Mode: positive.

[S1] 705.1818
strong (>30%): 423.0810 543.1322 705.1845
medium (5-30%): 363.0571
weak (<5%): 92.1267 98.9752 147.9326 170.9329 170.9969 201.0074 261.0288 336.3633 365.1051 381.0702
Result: Ion formula probably C27H38NaO20+. This scan alone may not settle the call. tR 0.7 min.

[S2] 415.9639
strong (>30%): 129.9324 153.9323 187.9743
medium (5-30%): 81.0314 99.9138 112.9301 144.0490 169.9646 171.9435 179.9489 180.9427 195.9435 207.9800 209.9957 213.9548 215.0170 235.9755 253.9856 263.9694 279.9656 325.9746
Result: Likely inorganic or metal-containing ion. tR 0.9 min.

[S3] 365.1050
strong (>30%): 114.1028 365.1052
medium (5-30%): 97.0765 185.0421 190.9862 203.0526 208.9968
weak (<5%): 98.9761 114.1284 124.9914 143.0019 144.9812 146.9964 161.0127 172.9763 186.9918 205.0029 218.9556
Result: Ion formula probably C12H22NaO11+. This scan alone may not settle the call. tR 0.9 min.

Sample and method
Organism or sample type: Stachytarpheta cayennensis
MS platform: Q Exactive
Preparation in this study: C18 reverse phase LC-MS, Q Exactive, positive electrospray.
Extract: methanol-water (4:1)
Latitude and longitude as deposited: 21.63 N, 158.04 W
Method: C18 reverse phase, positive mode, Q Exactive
Material: plant
Study: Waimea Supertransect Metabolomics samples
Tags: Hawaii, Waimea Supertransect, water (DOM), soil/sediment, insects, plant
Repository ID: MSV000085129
